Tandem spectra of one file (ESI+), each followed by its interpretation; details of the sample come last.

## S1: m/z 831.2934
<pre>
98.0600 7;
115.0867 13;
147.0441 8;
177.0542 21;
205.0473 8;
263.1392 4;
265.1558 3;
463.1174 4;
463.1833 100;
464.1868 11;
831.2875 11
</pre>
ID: Ion formula probably C41H48N2NaO15+. Another ion of the same compound would help confirm this. (p = 0.84). Elutes at 4.0 min.
Annotated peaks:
98.0600 C5H8NO+
115.0867 C5H11N2O+
147.0441 C9H7O2+
177.0542 C10H9O3+
205.0473 C9H10NaO4+
463.1833 C24H28N2NaO6+
831.2875 C41H48N2NaO15+ (precursor)

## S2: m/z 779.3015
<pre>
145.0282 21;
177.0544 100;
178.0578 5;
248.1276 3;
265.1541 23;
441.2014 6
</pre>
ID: C40H47N2O14+; most likely C40H46N2O14 as [M+H]+. No structure assigned. Class: Cinnamic acids and derivatives. (p = 0.89). Elutes at 4.0 min.
Annotated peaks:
145.0282 C9H5O2+
177.0544 C10H9O3+
265.1541 C14H21N2O3+
441.2014 C24H29N2O6+

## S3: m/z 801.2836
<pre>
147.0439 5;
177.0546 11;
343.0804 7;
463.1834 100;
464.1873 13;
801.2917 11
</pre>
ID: C40H46N2NaO14+; most likely C40H46N2O14 as [M+Na]+. No structure assigned. Class: Cinnamic acids and derivatives. Another ion of the same compound would help confirm this. (p = 0.83). Elutes at 4.0 min.
Annotated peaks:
147.0439 C9H7O2+
177.0546 C10H9O3+
343.0804 C18H15O7+
463.1834 C24H28N2NaO6+
801.2917 C40H46N2NaO14+ (precursor)

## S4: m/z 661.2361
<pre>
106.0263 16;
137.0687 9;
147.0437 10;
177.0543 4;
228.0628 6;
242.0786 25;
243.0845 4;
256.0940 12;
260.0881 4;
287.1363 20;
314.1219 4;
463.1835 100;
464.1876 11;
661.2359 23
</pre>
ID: Ion formula probably C33H38N2NaO11+. Another ion of the same compound would help confirm this. (p = 0.61). Elutes at 4.0 min.
Annotated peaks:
106.0263 C4H5NNaO+
137.0687 C5H10N2NaO+
147.0437 C9H7O2+
177.0543 C10H9O3+
228.0628 C11H11NNaO3+
242.0786 C12H13NNaO3+
256.0940 C13H15NNaO3+
287.1363 C14H20N2NaO3+
463.1835 C24H28N2NaO6+
661.2359 C33H38N2NaO11+ (precursor)

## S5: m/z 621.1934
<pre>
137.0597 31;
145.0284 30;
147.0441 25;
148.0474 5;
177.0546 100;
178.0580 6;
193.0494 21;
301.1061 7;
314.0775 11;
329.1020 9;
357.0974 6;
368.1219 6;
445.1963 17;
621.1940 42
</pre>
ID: C31H34NaO12+; most likely C31H34O12 as [M+Na]+. No structure assigned. This scan alone may not settle the call. (p = 0.71). Elutes at 4.0 min.
Annotated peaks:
137.0597 C8H9O2+
145.0284 C9H5O2+
147.0441 C9H7O2+
177.0546 C10H9O3+
193.0494 C10H9O4+
301.1061 C17H17O5+
314.0775 C17H14O6+•
329.1020 C18H17O6+
357.0974 C19H17O7+
621.1940 C31H34NaO12+ (precursor)

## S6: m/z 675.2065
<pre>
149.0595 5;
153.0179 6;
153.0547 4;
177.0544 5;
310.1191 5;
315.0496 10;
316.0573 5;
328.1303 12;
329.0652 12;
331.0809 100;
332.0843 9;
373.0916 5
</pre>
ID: Ion formula probably C36H35O13+. (p = 0.51). Elutes at 4.1 min.
Annotated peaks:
149.0595 C9H9O2+
153.0179 C7H5O4+
177.0544 C10H9O3+
315.0496 C16H11O7+
328.1303 C19H20O5+•
329.0652 C17H13O7+
331.0809 C17H15O7+
373.0916 C19H17O8+

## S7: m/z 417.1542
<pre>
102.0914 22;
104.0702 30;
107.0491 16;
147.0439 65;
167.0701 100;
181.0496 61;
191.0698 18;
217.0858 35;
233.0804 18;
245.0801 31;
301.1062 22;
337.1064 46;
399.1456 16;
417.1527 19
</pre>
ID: Ion formula probably C22H25O8+. (p = 0.70). Elutes at 4.1 min.
Annotated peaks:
107.0491 C7H7O+
147.0439 C9H7O2+
167.0701 C9H11O3+
181.0496 C9H9O4+
191.0698 C11H11O3+
217.0858 C13H13O3+
233.0804 C13H13O4+
245.0801 C14H13O4+
301.1062 C17H17O5+
337.1064 C20H17O5+ (C2H8O3 lost)
417.1527 C22H25O8+ (precursor)

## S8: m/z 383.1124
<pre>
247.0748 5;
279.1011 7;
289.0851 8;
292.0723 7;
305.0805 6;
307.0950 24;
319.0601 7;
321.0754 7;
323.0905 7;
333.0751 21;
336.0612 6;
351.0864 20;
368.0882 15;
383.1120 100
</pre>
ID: Composition C21H19O7+; not identified further. (p = 1.00). Elutes at 4.1 min.
Annotated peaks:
247.0748 C17H11O2+
279.1011 C18H15O3+
289.0851 C19H13O3+ (C2H6O4 lost)
292.0723 C18H12O4+•
305.0805 C19H13O4+ (C2H6O3 lost)
319.0601 C19H11O5+ (C2H8O2 lost)
321.0754 C19H13O5+ (C2H6O2 lost)
323.0905 C19H15O5+ (C2H4O2 lost)
333.0751 C20H13O5+ (CH6O2 lost)
351.0864 C20H15O6+ (CH4O lost)
368.0882 C20H16O7+•
383.1120 C21H19O7+ (precursor)

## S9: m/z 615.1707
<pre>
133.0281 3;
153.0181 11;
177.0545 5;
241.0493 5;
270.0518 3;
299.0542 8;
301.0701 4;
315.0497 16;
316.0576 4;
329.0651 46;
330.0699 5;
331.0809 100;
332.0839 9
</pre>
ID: Ion formula probably C30H31O14+. (p = 0.76). Elutes at 4.1 min.
Annotated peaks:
153.0181 C7H5O4+
177.0545 C10H9O3+
241.0493 C14H9O4+
299.0542 C16H11O6+
315.0497 C16H11O7+
329.0651 C17H13O7+
331.0809 C17H15O7+

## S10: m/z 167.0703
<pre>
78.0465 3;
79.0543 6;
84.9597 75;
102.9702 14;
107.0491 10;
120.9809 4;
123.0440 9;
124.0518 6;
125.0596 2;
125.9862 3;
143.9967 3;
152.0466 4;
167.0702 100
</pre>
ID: Composition C9H11O3+; not identified further. Elutes at 4.1 min.

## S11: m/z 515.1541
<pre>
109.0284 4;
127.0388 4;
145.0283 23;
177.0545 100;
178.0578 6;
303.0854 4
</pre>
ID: C26H27O11+; most likely C26H26O11 as [M+H]+. No structure assigned. Class: Cinnamic acids and derivatives. (p = 0.71). Elutes at 4.1 min.
Annotated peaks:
145.0283 C9H5O2+
177.0545 C10H9O3+
303.0854 C16H15O6+
Chance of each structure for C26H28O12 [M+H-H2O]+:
0.09 COc1cc(C=CC(=O)OC2C(O)C(O)C(O)C(OC(=O)C=Cc3ccc(O)c(OC)c3)C2O)ccc1O
0.06 COc1cc(C=CC(=O)OC2C(O)C(O)C(OC(=O)C=Cc3ccc(O)c(OC)c3)C(O)C2O)ccc1O
0.85 something else

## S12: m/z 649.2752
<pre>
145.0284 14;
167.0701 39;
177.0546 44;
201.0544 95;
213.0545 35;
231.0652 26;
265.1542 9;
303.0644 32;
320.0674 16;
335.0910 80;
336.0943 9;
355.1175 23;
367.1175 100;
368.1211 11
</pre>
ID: C35H41N2O10+; most likely C35H40N2O10 as [M+H]+. No structure assigned. (p = 0.85). Elutes at 4.1 min.
Annotated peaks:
145.0284 C9H5O2+
167.0701 C9H11O3+
177.0546 C10H9O3+
201.0544 C12H9O3+
213.0545 C13H9O3+
231.0652 C13H11O4+
265.1542 C14H21N2O3+
303.0644 C19H11O4+
320.0674 C19H12O5+•
335.0910 C20H15O5+
355.1175 C20H19O6+
367.1175 C21H19O6+
Chance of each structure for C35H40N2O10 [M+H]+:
0.10 COc1cc(C=CC(=O)NCCCCNC(=O)C=Cc2cc(OC)c3c(c2)C(CO)C(c2cc(OC)c(O)c(OC)c2)O3)ccc1O (in silico)
0.90 something else

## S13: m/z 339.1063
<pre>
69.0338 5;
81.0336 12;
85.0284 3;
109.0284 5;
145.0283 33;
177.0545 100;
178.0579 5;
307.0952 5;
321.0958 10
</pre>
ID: [M+H-H2O]+ of C16H20O9; a weak lead is HY-N2723, COc1cc(C=CC(=O)OCC2OC(O)C(O)C(O)C2O)ccc1O or something close to it. Class: Cinnamic acids and derivatives. (p = 0.51). Elutes at 4.1 min.
Annotated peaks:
69.0338 C4H5O+
81.0336 C5H5O+
109.0284 C6H5O2+
145.0283 C9H5O2+
177.0545 C10H9O3+
321.0958 C16H17O7+ (H2O lost)
Chance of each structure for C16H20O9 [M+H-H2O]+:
0.19 HY-N2723, COc1cc(C=CC(=O)OCC2OC(O)C(O)C(O)C2O)ccc1O
0.14 Feruloyl Hexoside, COc1cc(C=CC(=O)OC2OC(CO)C(O)C(O)C2O)ccc1O
0.67 something else

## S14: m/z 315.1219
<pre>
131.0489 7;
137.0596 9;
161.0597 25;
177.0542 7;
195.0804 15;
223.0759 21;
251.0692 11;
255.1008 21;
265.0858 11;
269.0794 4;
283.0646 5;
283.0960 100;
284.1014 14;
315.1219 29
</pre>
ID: Composition C18H19O5+; not identified further. This scan alone may not settle the call. (p = 0.95). Elutes at 4.2 min.
Annotated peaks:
131.0489 C9H7O+
137.0596 C8H9O2+
161.0597 C10H9O2+
177.0542 C10H9O3+
195.0804 C14H11O+
223.0759 C15H11O2+ (C3H8O3 lost)
251.0692 C16H11O3+ (C2H8O2 lost)
255.1008 C16H15O3+ (C2H4O2 lost)
265.0858 C17H13O3+ (CH6O2 lost)
283.0960 C17H15O4+ (CH4O lost)
315.1219 C18H19O5+ (precursor)

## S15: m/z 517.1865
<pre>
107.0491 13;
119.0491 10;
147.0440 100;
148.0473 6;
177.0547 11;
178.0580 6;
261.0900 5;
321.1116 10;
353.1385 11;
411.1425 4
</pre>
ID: Ion formula probably C30H29O8+. This scan alone may not settle the call. (p = 0.75). Elutes at 4.2 min.
Annotated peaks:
107.0491 C7H7O+
119.0491 C8H7O+
147.0440 C9H7O2+
177.0547 C10H9O3+
261.0900 C18H13O2+
321.1116 C20H17O4+
353.1385 C21H21O5+
411.1425 C23H23O7+

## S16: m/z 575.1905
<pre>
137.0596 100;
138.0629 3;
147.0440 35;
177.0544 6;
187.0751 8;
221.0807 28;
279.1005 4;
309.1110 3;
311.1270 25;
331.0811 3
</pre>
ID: Candidate ion formulas, none certain: C32H31O10+ 0.85. Under C32H31O10+: fragments: 311.1270 C19H19O4+, 221.0807 C12H13O4+, 187.0751 C12H11O2+, 177.0544 C10H9O3+, 147.0440 C9H7O2+, 137.0596 C8H9O2+. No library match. Elutes at 4.2 min.

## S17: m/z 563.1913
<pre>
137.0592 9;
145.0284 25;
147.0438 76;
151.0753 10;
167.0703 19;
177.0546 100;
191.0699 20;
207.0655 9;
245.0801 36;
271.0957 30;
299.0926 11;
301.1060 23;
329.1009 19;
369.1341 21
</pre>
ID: Composition C31H31O10+; not identified further. This scan alone may not settle the call. (p = 0.92). Elutes at 4.2 min.
Annotated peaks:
137.0592 C8H9O2+
145.0284 C9H5O2+
147.0438 C9H7O2+
151.0753 C9H11O2+
167.0703 C9H11O3+
177.0546 C10H9O3+
191.0699 C11H11O3+
207.0655 C11H11O4+
245.0801 C14H13O4+
271.0957 C16H15O4+
301.1060 C17H17O5+
329.1009 C18H17O6+
369.1341 C21H21O6+
Chance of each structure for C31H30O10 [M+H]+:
0.06 COC(=O)C=Cc1cc(OC)c2c(c1)C(COC(=O)C=Cc1ccc(O)cc1)C(c1cc(OC)c(O)c(OC)c1)O2 (in silico)
0.05 COc1cc(C=C(C=O)C(=Cc2cc(OC)c(O)c(OC)c2)COC(=O)C=Cc2ccc(O)cc2)cc(OC)c1O (in silico)
0.89 something else

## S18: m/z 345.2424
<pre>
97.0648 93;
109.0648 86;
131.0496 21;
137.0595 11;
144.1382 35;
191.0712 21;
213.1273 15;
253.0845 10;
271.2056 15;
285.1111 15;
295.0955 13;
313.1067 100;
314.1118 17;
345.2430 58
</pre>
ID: C22H33O3+; most likely C22H32O3 as [M+H]+. No structure assigned. Class: Steroids and steroid derivatives. (p = 0.95). Elutes at 4.2 min.
Annotated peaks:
97.0648 C6H9O+
109.0648 C7H9O+
131.0496 C9H7O+
137.0595 C8H9O2+
213.1273 C15H17O+
271.2056 C19H27O+ (C3H6O2 lost)
345.2430 C22H33O3+ (precursor)
Chance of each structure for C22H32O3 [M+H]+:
0.28 3-oxo-23,24-bisnor-4-cholenoate, CC(C(=O)O)C1CCC2C3CCC4=CC(=O)CCC4(C)C3CCC12C
0.10 Testosterone propionate, CCC(=O)OC1CCC2C3CC=C4CC(=O)CCC4(C)C3CCC12C
0.05 CC(O)(C=O)C1CCC2C3CCC4=CC(=O)CCC4(C)C3CCC21C
0.57 something else

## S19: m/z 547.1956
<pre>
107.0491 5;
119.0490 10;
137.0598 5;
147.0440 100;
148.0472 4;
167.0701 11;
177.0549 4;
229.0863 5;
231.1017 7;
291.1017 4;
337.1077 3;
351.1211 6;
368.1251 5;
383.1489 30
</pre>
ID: C31H31O9+; most likely C31H30O9 as [M+H]+. No structure assigned. (p = 0.74). Elutes at 4.2 min.
Annotated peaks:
107.0491 C7H7O+
119.0490 C8H7O+
137.0598 C8H9O2+
147.0440 C9H7O2+
167.0701 C9H11O3+
229.0863 C14H13O3+
231.1017 C14H15O3+
291.1017 C19H15O3+
383.1489 C22H23O6+

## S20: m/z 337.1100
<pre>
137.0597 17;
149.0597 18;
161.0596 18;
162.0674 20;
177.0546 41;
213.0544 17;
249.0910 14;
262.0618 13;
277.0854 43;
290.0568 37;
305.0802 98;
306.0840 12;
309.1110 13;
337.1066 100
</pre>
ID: Likely calcium adduct ion: CaC17H19N3O2+. (p = 0.64). Elutes at 4.2 min.

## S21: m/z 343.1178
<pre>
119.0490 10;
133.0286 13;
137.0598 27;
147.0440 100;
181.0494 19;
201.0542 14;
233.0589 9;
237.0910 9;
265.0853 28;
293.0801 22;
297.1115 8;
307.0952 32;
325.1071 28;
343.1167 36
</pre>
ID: C19H19O6+; most likely C19H18O6 as [M+H]+. No structure assigned. (p = 0.78). Elutes at 4.2 min.
Annotated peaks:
119.0490 C8H7O+
133.0286 C8H5O2+
137.0598 C8H9O2+
147.0440 C9H7O2+
181.0494 C9H9O4+
201.0542 C12H9O3+
233.0589 C16H9O2+
237.0910 C16H13O2+
265.0853 C17H13O3+ (C2H6O3 lost)
293.0801 C18H13O4+ (CH6O2 lost)
297.1115 C18H17O4+ (CH2O2 lost)
325.1071 C19H17O5+ (H2O lost)
343.1167 C19H19O6+ (precursor)
Chance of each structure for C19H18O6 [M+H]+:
0.18 COC(=O)C1C(c2ccc(O)cc2)C(C(=O)O)C1c1ccc(O)cc1
0.09 Decarboxylated 8,5'-diferulic acid, COc1cc(C=Cc2cc(C=CC(=O)O)cc(OC)c2O)ccc1O
0.73 something else

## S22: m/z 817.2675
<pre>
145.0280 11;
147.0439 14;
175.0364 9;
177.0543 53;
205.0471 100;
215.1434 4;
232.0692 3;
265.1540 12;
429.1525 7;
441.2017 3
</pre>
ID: Ion formula probably C41H46NaO16+. (p = 0.61). Elutes at 4.3 min.
Annotated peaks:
145.0280 C9H5O2+
147.0439 C9H7O2+
175.0364 C8H8NaO3+
177.0543 C10H9O3+
205.0471 C9H10NaO4+
429.1525 C21H26NaO8+

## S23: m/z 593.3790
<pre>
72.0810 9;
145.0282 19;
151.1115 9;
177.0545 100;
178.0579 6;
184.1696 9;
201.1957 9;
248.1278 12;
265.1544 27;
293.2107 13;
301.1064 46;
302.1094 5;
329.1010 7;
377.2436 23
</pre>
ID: C32H53N2O8+; most likely C32H52N2O8 as [M+H]+. No structure assigned. (p = 0.77). Elutes at 4.3 min.
Annotated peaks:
72.0810 C4H10N+
145.0282 C9H5O2+
151.1115 C10H15O+
177.0545 C10H9O3+
184.1696 C11H22NO+
201.1957 C11H25N2O+
248.1278 C14H18NO3+
265.1544 C14H21N2O3+
293.2107 C18H29O3+
301.1064 C17H17O5+
377.2436 C21H33N2O4+

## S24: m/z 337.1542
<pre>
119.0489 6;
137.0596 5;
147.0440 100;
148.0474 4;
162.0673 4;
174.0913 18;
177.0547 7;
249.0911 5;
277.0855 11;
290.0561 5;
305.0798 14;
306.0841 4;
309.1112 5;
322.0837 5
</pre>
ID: [M+H]+ of C20H20N2O3; best candidate, uncertain: COc1ccc2[nH]cc(CCNC(=O)C=Cc3ccc(O)cc3)c2c1. (p = 0.52). Elutes at 4.3 min.
Annotated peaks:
119.0489 C8H7O+
137.0596 C8H9O2+
147.0440 C9H7O2+
174.0913 C11H12NO+
177.0547 C10H9O3+
249.0911 C17H13O2+ (C3H8N2O lost)
277.0855 C18H13O3+ (C2H8N2 lost)
Chance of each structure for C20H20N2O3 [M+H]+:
0.52 COc1ccc2[nH]cc(CCNC(=O)C=Cc3ccc(O)cc3)c2c1
0.48 something else

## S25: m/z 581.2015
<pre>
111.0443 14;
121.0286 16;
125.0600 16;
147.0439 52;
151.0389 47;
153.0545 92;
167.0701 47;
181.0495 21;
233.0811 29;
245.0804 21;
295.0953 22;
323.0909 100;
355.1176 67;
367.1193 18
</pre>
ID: Ion formula probably C31H33O11+. (p = 0.79). Elutes at 4.3 min.
Annotated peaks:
111.0443 C6H7O2+
121.0286 C7H5O2+
125.0600 C7H9O2+
147.0439 C9H7O2+
151.0389 C8H7O3+
153.0545 C8H9O3+
167.0701 C9H11O3+
181.0495 C9H9O4+
233.0811 C13H13O4+
245.0804 C14H13O4+
295.0953 C18H15O4+
323.0909 C19H15O5+
355.1176 C20H19O6+

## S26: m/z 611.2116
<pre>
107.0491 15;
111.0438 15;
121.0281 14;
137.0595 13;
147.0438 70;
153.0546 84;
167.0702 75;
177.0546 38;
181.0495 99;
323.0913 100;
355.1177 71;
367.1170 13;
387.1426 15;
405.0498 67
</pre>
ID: C32H35O12+; most likely C32H34O12 as [M+H]+. No structure assigned. (p = 0.77). Elutes at 4.3 min.
Annotated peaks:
107.0491 C7H7O+
111.0438 C6H7O2+
121.0281 C7H5O2+
137.0595 C8H9O2+
147.0438 C9H7O2+
153.0546 C8H9O3+
167.0702 C9H11O3+
177.0546 C10H9O3+
181.0495 C9H9O4+
323.0913 C19H15O5+
355.1177 C20H19O6+
367.1170 C21H19O6+
387.1426 C21H23O7+
Chance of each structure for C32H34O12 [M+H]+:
0.12 COc1cc(C(=O)C(CO)Oc2c(OC)cc(C3Oc4c(OC)cc(C=CC=O)cc4C3CO)cc2OC)cc(OC)c1O (in silico)
0.88 something else

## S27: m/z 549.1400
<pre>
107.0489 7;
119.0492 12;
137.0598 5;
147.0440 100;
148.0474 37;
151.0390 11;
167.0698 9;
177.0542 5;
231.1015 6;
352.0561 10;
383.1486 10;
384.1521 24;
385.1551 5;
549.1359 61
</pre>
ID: Small ions: 137.0598 C8H9O2+, 107.0489 C7H7O+. Formula: undetermined. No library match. Elutes at 4.3 min.

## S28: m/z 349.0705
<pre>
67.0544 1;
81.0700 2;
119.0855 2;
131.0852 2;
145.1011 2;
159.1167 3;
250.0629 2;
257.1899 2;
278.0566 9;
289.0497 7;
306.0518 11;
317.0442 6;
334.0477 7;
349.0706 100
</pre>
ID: Ion formula probably C20H13O6+. (p = 0.70). Elutes at 4.3 min.
Annotated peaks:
250.0629 C16H10O3+•
278.0566 C17H10O4+•
306.0518 C18H10O5+•
334.0477 C19H10O6+•
349.0706 C20H13O6+ (precursor)

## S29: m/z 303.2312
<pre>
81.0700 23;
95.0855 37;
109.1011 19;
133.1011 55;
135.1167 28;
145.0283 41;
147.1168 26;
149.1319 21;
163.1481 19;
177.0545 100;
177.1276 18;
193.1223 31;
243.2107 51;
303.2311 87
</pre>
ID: Composition C20H31O2+; not identified further. (p = 0.99). Elutes at 4.3 min.
Annotated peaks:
81.0700 C6H9+
95.0855 C7H11+
109.1011 C8H13+
133.1011 C10H13+
135.1167 C10H15+
147.1168 C11H15+
149.1319 C11H17+
163.1481 C12H19+
177.1276 C12H17O+
193.1223 C12H17O2+
243.2107 C18H27+ (C2H4O2 lost)
303.2311 C20H31O2+ (precursor)

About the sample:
Source given for the study: C57BL/6N
Acquired on: Q Exactive
Preparation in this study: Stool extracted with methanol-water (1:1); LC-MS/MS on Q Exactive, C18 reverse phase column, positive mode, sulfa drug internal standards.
Time: post stress
Latitude and longitude as deposited: 42.06 N, 87.67 W
Material: rodent bedding
Method: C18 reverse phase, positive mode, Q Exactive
Extract: methanol-water (1:1)
Project: ONR Primary - Stool
Tags: sleep, GNPS, ONR, Stool, Metabolomics
